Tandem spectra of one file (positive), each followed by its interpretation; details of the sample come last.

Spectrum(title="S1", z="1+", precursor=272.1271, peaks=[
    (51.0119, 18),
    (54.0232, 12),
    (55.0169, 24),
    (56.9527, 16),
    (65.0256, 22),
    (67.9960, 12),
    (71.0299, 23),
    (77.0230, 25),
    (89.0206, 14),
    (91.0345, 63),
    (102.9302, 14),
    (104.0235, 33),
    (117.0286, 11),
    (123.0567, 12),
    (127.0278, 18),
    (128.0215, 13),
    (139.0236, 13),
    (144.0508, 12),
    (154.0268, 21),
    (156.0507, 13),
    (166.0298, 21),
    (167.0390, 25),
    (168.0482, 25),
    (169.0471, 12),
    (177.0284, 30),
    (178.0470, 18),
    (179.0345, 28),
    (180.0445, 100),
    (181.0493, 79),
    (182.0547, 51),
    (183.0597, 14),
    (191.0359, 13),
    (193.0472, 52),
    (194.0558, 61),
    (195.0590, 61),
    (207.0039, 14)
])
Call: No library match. No formula scored well. Low-mass fragments fit 77.0230 C2H5O3+, 55.0169 C3H3O+. Eluted at 48 s.

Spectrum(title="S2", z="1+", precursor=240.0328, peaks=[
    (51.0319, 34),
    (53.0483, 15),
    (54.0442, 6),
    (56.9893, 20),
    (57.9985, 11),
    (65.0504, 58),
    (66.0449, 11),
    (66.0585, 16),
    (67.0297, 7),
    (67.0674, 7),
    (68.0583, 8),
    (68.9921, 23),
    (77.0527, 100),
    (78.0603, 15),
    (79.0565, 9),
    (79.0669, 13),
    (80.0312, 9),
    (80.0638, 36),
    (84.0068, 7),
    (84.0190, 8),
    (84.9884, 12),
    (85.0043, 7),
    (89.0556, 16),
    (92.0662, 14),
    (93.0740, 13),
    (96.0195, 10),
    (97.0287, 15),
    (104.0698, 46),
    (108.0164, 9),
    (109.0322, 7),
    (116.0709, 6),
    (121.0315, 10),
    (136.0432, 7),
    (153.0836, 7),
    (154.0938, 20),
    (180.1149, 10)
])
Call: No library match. No formula scored well. Low-mass fragments fit 84.0068 C3H2NO2+. Eluted at 60 s.

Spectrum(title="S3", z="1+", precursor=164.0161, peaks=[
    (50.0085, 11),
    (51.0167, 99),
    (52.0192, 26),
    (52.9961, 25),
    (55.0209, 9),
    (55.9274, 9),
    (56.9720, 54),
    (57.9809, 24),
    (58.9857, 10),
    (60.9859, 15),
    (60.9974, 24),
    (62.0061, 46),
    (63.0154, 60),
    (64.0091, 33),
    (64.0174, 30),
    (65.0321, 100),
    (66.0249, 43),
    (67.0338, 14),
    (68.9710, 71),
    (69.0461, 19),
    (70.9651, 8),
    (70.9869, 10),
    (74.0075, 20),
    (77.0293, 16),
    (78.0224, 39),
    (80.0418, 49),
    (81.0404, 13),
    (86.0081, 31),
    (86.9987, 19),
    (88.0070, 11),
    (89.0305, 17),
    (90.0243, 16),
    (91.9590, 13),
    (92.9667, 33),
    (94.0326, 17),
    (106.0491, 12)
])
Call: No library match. No formula scored well. Eluted at 65 s.

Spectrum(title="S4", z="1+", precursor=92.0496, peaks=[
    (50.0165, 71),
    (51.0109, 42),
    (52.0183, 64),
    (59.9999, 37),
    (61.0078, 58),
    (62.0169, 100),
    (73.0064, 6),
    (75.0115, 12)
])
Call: C6H6N+; most likely C6H5N as [M+H]+. No structure assigned. Estimated probability 0.93. Eluted at 71 s.
Annotated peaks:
  52.0183 = C3H2N+ (C3H4 lost)

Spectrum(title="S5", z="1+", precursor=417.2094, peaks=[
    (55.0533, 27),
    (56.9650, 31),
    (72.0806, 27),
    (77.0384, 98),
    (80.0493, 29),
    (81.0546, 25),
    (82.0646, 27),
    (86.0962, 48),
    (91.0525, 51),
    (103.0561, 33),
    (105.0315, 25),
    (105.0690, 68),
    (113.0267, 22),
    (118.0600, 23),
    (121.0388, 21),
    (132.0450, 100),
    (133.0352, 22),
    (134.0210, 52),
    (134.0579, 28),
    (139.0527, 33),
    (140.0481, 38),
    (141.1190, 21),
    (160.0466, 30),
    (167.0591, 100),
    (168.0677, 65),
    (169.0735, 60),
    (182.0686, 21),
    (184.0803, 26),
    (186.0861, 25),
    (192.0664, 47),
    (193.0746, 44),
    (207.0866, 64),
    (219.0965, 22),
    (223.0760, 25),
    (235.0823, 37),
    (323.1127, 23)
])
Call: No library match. No formula scored well. Low-mass fragments fit 86.0962 C5H12N+, 72.0806 C4H10N+, 55.0533 C4H7+. Possible markers: 86.0962 (leucine or isoleucine immonium). Eluted at 94 s.

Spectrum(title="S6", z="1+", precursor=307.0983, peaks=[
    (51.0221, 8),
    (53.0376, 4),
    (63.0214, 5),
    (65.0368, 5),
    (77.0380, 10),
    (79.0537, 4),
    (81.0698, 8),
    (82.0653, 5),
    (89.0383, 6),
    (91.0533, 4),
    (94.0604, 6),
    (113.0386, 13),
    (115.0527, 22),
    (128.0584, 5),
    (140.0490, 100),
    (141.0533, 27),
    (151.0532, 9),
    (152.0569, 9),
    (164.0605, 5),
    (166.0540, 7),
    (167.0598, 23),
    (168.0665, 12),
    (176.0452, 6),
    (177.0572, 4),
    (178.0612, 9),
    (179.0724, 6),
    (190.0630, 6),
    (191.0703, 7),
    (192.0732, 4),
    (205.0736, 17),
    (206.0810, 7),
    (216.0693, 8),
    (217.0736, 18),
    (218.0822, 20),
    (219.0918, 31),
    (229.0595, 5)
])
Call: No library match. No formula scored well. Low-mass fragments fit 113.0386 C9H5+, 81.0698 C6H9+. Eluted at 96 s.

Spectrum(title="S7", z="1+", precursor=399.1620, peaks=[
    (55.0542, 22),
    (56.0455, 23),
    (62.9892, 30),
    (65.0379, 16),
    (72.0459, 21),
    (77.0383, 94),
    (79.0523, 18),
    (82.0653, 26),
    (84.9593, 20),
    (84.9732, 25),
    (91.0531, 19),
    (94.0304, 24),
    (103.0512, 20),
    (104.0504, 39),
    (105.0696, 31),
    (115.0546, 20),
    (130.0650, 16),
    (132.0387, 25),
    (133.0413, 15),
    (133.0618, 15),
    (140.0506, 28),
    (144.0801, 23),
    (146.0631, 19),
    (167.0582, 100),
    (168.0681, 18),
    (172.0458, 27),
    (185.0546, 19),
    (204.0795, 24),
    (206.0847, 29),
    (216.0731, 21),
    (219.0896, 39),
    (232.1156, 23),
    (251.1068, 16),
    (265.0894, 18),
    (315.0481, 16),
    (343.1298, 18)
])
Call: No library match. No formula scored well. Low-mass fragments fit 130.0650 C9H8N+, 115.0546 C9H7+, 82.0653 C5H8N+, 55.0542 C4H7+. Possible markers: 130.0650 (indole methylene). Eluted at 96 s.

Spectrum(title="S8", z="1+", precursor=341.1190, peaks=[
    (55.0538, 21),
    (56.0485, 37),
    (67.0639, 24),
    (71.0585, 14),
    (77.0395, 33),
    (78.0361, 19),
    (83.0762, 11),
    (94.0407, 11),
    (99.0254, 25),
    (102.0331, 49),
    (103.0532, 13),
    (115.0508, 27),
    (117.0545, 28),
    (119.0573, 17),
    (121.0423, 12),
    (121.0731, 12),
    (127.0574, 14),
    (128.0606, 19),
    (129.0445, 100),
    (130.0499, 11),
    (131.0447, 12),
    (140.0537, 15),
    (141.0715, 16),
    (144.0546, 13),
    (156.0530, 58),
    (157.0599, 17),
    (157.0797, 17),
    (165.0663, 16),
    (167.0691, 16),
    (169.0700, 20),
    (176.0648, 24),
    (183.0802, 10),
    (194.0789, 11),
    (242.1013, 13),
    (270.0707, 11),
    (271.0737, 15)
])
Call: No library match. No formula scored well. Low-mass fragments fit 56.0485 C3H6N+, 55.0538 C4H7+. Eluted at 97 s.

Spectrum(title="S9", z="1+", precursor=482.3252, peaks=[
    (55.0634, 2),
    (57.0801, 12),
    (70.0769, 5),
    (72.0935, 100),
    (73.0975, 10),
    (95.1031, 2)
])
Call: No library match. Formula candidates: C30H44NO4+ (score 0.10, explains 45%). Eluted at 149 s.

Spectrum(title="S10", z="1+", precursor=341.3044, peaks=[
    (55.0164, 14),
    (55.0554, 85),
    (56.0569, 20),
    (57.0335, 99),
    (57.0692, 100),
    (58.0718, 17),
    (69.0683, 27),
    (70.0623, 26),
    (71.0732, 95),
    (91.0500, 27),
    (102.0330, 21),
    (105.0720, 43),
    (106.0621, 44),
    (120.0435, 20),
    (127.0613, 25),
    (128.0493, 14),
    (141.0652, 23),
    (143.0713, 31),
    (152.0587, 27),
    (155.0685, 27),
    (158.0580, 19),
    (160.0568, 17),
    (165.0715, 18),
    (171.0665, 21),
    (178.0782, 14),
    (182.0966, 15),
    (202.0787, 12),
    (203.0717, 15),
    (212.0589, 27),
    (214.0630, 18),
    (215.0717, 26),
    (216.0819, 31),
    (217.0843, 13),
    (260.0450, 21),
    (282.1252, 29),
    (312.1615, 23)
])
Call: Ion formula probably C21H41O3+. Much of the strong signal is not assigned to this ion. Eluted at 173 s.

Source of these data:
Source: Antarctic bacteria
Acquired on: Agilent QTOF
Sample: treatment: sodium nitroprusside (SNP); medium: IMA
Study: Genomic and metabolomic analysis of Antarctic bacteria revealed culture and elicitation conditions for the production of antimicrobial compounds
Tags: Metabolome, Antarctic, Bacteria
